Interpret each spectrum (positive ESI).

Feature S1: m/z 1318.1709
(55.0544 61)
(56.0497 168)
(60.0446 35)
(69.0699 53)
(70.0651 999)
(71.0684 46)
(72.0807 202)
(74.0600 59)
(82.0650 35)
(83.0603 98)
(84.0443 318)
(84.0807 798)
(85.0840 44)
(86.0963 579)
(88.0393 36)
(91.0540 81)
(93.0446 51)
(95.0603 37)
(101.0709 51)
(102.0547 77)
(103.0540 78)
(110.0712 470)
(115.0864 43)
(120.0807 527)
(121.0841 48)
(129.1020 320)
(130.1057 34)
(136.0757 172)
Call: Low-mass fragments fit 136.0757 C8H10NO+, 129.1020 C6H13N2O+, 120.0807 C8H10N+, 110.0712 C5H8N3+, 103.0540 C8H7+, 102.0547 C4H8NO2+, 101.0709 C4H9N2O+, 93.0446 C5H5N2+, 91.0540 C7H7+, 86.0963 C5H12N+, 84.0807 C5H10N+, 84.0443 C4H6NO+, 83.0603 C4H7N2+, 74.0600 C3H8NO+, 72.0807 C4H10N+, 70.0651 C4H8N+, 69.0699 C5H9+, 56.0497 C3H6N+, 55.0544 C4H7+. Commonly read as 136.0757 (tyrosine immonium), 120.0807 (phenylalanine immonium), 110.0712 (histidine immonium), though other structures fit. Observed at 293 s.

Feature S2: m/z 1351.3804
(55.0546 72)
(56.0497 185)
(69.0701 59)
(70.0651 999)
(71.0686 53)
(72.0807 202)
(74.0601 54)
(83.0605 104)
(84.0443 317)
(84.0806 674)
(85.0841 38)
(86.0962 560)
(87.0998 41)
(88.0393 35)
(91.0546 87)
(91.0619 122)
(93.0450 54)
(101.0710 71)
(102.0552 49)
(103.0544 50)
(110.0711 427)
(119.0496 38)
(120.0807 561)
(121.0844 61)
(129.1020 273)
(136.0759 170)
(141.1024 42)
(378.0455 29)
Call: Low-mass fragments fit 136.0759 C8H10NO+, 129.1020 C6H13N2O+, 120.0807 C8H10N+, 110.0711 C5H8N3+, 103.0544 C8H7+, 101.0710 C4H9N2O+, 93.0450 C5H5N2+, 91.0546 C7H7+, 86.0962 C5H12N+, 84.0806 C5H10N+, 84.0443 C4H6NO+, 83.0605 C4H7N2+, 74.0601 C3H8NO+, 72.0807 C4H10N+, 70.0651 C4H8N+, 69.0701 C5H9+, 56.0497 C3H6N+, 55.0546 C4H7+. Commonly read as 136.0759 (tyrosine immonium), 120.0807 (phenylalanine immonium), 110.0711 (histidine immonium), though other structures fit. Observed at 294 s.

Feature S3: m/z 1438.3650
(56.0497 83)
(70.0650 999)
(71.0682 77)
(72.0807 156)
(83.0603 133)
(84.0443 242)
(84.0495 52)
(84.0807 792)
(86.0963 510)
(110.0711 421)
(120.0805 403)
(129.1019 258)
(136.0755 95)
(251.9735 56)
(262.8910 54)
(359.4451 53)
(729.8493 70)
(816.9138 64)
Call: Low-mass fragments fit 136.0755 C8H10NO+, 129.1019 C6H13N2O+, 120.0805 C8H10N+, 110.0711 C5H8N3+, 86.0963 C5H12N+, 84.0807 C5H10N+, 84.0443 C4H6NO+, 83.0603 C4H7N2+, 72.0807 C4H10N+, 70.0650 C4H8N+, 56.0497 C3H6N+. Commonly read as 120.0805 (phenylalanine immonium), 110.0711 (histidine immonium), 86.0963 (leucine or isoleucine immonium), though other structures fit. Observed at 294 s.

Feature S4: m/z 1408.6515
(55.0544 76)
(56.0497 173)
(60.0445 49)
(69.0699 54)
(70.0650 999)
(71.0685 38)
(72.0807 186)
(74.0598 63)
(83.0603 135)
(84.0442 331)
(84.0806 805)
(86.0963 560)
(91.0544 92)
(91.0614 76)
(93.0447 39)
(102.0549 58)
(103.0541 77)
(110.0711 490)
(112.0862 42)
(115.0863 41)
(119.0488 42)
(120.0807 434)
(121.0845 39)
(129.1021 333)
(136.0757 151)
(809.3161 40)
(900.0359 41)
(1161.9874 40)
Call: Ion formula probably C74H91KN13O13+. Another ion of the same compound would help confirm this. Observed at 294 s.
Peaks: 136.0757 C8H10NO+; 129.1021 C6H13N2O+; 120.0807 C8H10N+; 119.0488 C8H7O+; 115.0863 C5H11N2O+; 112.0862 C5H10N3+; 110.0711 C5H8N3+; 103.0541 C8H7+; 102.0549 C4H8NO2+; 91.0544 C7H7+; 86.0963 C5H12N+; 84.0806 C5H10N+; 84.0442 C4H6NO+; 83.0603 C4H7N2+; 74.0598 C3H8NO+; 72.0807 C4H10N+; 70.0650 C4H8N+; 69.0699 C5H9+; 60.0445 C2H6NO+; 56.0497 C3H6N+; 55.0544 C4H7+

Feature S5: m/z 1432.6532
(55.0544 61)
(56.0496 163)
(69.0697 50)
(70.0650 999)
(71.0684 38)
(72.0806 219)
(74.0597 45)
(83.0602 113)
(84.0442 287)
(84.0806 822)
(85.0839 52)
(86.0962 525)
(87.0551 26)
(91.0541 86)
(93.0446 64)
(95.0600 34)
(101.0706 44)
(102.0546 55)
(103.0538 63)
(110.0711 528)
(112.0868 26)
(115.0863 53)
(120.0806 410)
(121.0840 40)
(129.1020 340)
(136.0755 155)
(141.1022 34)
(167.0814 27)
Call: Low-mass fragments fit 136.0755 C8H10NO+, 129.1020 C6H13N2O+, 120.0806 C8H10N+, 115.0863 C5H11N2O+, 110.0711 C5H8N3+, 103.0538 C8H7+, 102.0546 C4H8NO2+, 93.0446 C5H5N2+, 91.0541 C7H7+, 86.0962 C5H12N+, 84.0806 C5H10N+, 84.0442 C4H6NO+, 83.0602 C4H7N2+, 72.0806 C4H10N+, 70.0650 C4H8N+, 56.0496 C3H6N+, 55.0544 C4H7+. Commonly read as 136.0755 (tyrosine immonium), 120.0806 (phenylalanine immonium), 110.0711 (histidine immonium), though other structures fit. Observed at 294 s.

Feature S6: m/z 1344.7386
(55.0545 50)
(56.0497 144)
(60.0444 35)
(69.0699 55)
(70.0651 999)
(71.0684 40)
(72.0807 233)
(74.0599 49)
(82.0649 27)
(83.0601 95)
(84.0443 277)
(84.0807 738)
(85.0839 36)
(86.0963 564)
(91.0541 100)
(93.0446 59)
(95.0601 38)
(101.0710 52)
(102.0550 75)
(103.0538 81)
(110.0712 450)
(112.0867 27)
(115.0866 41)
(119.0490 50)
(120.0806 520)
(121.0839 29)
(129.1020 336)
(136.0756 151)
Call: Low-mass fragments fit 136.0756 C8H10NO+, 129.1020 C6H13N2O+, 120.0806 C8H10N+, 110.0712 C5H8N3+, 103.0538 C8H7+, 102.0550 C4H8NO2+, 101.0710 C4H9N2O+, 93.0446 C5H5N2+, 91.0541 C7H7+, 86.0963 C5H12N+, 84.0807 C5H10N+, 84.0443 C4H6NO+, 83.0601 C4H7N2+, 72.0807 C4H10N+, 70.0651 C4H8N+, 69.0699 C5H9+, 56.0497 C3H6N+. Commonly read as 136.0756 (tyrosine immonium), 120.0806 (phenylalanine immonium), 110.0712 (histidine immonium), though other structures fit. Observed at 294 s.

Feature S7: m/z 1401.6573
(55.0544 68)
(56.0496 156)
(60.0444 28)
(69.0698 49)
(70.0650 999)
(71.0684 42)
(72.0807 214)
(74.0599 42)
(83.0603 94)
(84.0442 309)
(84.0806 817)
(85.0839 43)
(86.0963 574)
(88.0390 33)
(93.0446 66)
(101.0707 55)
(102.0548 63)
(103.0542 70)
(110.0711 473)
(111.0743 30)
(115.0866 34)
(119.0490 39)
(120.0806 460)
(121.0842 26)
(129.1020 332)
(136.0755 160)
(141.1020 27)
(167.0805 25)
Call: Low-mass fragments fit 136.0755 C8H10NO+, 129.1020 C6H13N2O+, 120.0806 C8H10N+, 110.0711 C5H8N3+, 103.0542 C8H7+, 102.0548 C4H8NO2+, 101.0707 C4H9N2O+, 93.0446 C5H5N2+, 86.0963 C5H12N+, 84.0806 C5H10N+, 84.0442 C4H6NO+, 83.0603 C4H7N2+, 72.0807 C4H10N+, 70.0650 C4H8N+, 56.0496 C3H6N+, 55.0544 C4H7+. Commonly read as 136.0755 (tyrosine immonium), 120.0806 (phenylalanine immonium), 110.0711 (histidine immonium), though other structures fit. Observed at 294 s.

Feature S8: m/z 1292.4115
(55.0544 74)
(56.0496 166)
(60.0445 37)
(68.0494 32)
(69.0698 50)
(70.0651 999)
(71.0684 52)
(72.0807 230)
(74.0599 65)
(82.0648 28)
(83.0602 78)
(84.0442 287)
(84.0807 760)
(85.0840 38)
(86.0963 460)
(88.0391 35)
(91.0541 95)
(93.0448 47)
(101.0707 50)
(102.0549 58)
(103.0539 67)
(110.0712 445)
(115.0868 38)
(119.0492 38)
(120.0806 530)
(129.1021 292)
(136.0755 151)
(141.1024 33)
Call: Low-mass fragments fit 136.0755 C8H10NO+, 129.1021 C6H13N2O+, 120.0806 C8H10N+, 110.0712 C5H8N3+, 103.0539 C8H7+, 102.0549 C4H8NO2+, 91.0541 C7H7+, 86.0963 C5H12N+, 84.0807 C5H10N+, 84.0442 C4H6NO+, 83.0602 C4H7N2+, 74.0599 C3H8NO+, 72.0807 C4H10N+, 70.0651 C4H8N+, 56.0496 C3H6N+, 55.0544 C4H7+. Commonly read as 136.0755 (tyrosine immonium), 120.0806 (phenylalanine immonium), 110.0712 (histidine immonium), though other structures fit. Observed at 295 s.

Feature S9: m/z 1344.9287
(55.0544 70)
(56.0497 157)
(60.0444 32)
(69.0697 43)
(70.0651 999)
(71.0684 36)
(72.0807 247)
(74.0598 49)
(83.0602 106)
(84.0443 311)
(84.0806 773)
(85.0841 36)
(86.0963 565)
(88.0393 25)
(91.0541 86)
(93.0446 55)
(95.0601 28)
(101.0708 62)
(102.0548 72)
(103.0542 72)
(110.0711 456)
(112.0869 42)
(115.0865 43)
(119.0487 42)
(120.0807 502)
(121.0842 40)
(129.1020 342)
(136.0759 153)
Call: Low-mass fragments fit 136.0759 C8H10NO+, 129.1020 C6H13N2O+, 120.0807 C8H10N+, 110.0711 C5H8N3+, 103.0542 C8H7+, 102.0548 C4H8NO2+, 101.0708 C4H9N2O+, 93.0446 C5H5N2+, 91.0541 C7H7+, 86.0963 C5H12N+, 84.0806 C5H10N+, 84.0443 C4H6NO+, 83.0602 C4H7N2+, 72.0807 C4H10N+, 70.0651 C4H8N+, 56.0497 C3H6N+, 55.0544 C4H7+. Commonly read as 136.0759 (tyrosine immonium), 120.0807 (phenylalanine immonium), 110.0711 (histidine immonium), though other structures fit. Observed at 295 s.

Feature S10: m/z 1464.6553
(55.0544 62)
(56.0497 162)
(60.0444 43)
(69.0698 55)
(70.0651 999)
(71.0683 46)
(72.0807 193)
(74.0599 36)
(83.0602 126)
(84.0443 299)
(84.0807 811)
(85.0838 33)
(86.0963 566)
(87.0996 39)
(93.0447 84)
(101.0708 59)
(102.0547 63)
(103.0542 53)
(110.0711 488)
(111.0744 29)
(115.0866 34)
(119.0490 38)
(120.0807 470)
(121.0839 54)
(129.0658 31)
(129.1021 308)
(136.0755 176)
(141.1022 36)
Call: Low-mass fragments fit 136.0755 C8H10NO+, 129.1021 C6H13N2O+, 120.0807 C8H10N+, 110.0711 C5H8N3+, 103.0542 C8H7+, 102.0547 C4H8NO2+, 101.0708 C4H9N2O+, 93.0447 C5H5N2+, 86.0963 C5H12N+, 84.0807 C5H10N+, 84.0443 C4H6NO+, 83.0602 C4H7N2+, 72.0807 C4H10N+, 70.0651 C4H8N+, 69.0698 C5H9+, 56.0497 C3H6N+, 55.0544 C4H7+. Commonly read as 136.0755 (tyrosine immonium), 120.0807 (phenylalanine immonium), 110.0711 (histidine immonium), though other structures fit. Observed at 295 s.

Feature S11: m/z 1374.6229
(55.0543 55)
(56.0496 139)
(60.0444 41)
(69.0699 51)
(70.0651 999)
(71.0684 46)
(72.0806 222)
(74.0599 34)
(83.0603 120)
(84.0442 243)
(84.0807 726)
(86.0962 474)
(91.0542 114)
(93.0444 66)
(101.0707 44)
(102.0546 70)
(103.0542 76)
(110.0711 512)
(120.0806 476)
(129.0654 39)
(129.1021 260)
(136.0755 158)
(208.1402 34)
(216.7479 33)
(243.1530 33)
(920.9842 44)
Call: Low-mass fragments fit 136.0755 C8H10NO+, 129.1021 C6H13N2O+, 120.0806 C8H10N+, 110.0711 C5H8N3+, 103.0542 C8H7+, 102.0546 C4H8NO2+, 93.0444 C5H5N2+, 91.0542 C7H7+, 86.0962 C5H12N+, 84.0807 C5H10N+, 84.0442 C4H6NO+, 83.0603 C4H7N2+, 72.0806 C4H10N+, 70.0651 C4H8N+, 69.0699 C5H9+, 56.0496 C3H6N+, 55.0543 C4H7+. Commonly read as 136.0755 (tyrosine immonium), 120.0806 (phenylalanine immonium), 110.0711 (histidine immonium), though other structures fit. Observed at 295 s.

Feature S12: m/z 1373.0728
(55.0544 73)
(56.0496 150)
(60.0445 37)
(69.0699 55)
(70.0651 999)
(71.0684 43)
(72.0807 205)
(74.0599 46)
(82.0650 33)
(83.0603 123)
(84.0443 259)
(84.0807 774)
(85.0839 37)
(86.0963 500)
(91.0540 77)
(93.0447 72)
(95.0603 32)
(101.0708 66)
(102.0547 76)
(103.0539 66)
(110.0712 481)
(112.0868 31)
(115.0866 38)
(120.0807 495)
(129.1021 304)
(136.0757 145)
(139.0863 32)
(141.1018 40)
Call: Low-mass fragments fit 136.0757 C8H10NO+, 129.1021 C6H13N2O+, 120.0807 C8H10N+, 110.0712 C5H8N3+, 103.0539 C8H7+, 102.0547 C4H8NO2+, 101.0708 C4H9N2O+, 93.0447 C5H5N2+, 91.0540 C7H7+, 86.0963 C5H12N+, 84.0807 C5H10N+, 84.0443 C4H6NO+, 83.0603 C4H7N2+, 72.0807 C4H10N+, 70.0651 C4H8N+, 69.0699 C5H9+, 56.0496 C3H6N+, 55.0544 C4H7+. Commonly read as 120.0807 (phenylalanine immonium), 110.0712 (histidine immonium), 86.0963 (leucine or isoleucine immonium), though other structures fit. Observed at 295 s.

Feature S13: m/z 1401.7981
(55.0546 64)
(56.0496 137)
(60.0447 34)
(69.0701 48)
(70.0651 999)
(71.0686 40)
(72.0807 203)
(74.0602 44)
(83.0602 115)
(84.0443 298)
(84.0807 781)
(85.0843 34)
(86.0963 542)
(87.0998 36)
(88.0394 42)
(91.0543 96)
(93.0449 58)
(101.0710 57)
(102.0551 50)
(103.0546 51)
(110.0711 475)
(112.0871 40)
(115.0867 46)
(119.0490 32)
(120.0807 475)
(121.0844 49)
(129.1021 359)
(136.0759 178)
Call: Low-mass fragments fit 136.0759 C8H10NO+, 129.1021 C6H13N2O+, 120.0807 C8H10N+, 110.0711 C5H8N3+, 103.0546 C8H7+, 102.0551 C4H8NO2+, 101.0710 C4H9N2O+, 93.0449 C5H5N2+, 91.0543 C7H7+, 86.0963 C5H12N+, 84.0807 C5H10N+, 84.0443 C4H6NO+, 83.0602 C4H7N2+, 72.0807 C4H10N+, 70.0651 C4H8N+, 56.0496 C3H6N+, 55.0546 C4H7+. Commonly read as 136.0759 (tyrosine immonium), 120.0807 (phenylalanine immonium), 110.0711 (histidine immonium), though other structures fit. Observed at 295 s.

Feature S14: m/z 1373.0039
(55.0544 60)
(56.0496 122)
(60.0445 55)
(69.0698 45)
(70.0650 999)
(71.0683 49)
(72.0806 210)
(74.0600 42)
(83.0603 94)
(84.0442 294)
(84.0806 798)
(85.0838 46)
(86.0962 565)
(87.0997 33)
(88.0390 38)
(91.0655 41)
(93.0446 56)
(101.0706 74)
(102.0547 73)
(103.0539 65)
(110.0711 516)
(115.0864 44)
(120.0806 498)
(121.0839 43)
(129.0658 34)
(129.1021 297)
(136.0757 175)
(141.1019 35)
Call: Low-mass fragments fit 136.0757 C8H10NO+, 129.1021 C6H13N2O+, 120.0806 C8H10N+, 110.0711 C5H8N3+, 103.0539 C8H7+, 102.0547 C4H8NO2+, 101.0706 C4H9N2O+, 93.0446 C5H5N2+, 86.0962 C5H12N+, 84.0806 C5H10N+, 84.0442 C4H6NO+, 83.0603 C4H7N2+, 72.0806 C4H10N+, 70.0650 C4H8N+, 60.0445 C2H6NO+, 56.0496 C3H6N+, 55.0544 C4H7+. Commonly read as 136.0757 (tyrosine immonium), 120.0806 (phenylalanine immonium), 110.0711 (histidine immonium), though other structures fit. Observed at 296 s.

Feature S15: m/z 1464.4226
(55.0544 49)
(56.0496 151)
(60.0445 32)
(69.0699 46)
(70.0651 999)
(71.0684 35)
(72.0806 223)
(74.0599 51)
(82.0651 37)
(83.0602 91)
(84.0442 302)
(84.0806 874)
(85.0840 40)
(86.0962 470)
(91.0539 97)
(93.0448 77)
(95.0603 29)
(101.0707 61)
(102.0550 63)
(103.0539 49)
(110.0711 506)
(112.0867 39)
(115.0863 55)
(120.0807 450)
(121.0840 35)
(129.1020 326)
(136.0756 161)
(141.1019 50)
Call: Low-mass fragments fit 141.1019 C7H13N2O+, 136.0756 C8H10NO+, 129.1020 C6H13N2O+, 120.0807 C8H10N+, 115.0863 C5H11N2O+, 110.0711 C5H8N3+, 102.0550 C4H8NO2+, 101.0707 C4H9N2O+, 93.0448 C5H5N2+, 91.0539 C7H7+, 86.0962 C5H12N+, 84.0806 C5H10N+, 84.0442 C4H6NO+, 83.0602 C4H7N2+, 74.0599 C3H8NO+, 72.0806 C4H10N+, 70.0651 C4H8N+, 56.0496 C3H6N+. Commonly read as 136.0756 (tyrosine immonium), 120.0807 (phenylalanine immonium), 110.0711 (histidine immonium), though other structures fit. Observed at 296 s.

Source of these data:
Sample origin: Mus musculus
MS platform: Q Exactive
Genotype: wild type
Extract: 70% methanol
Material: cecum
Project: BAAT knockout mouse metabolome
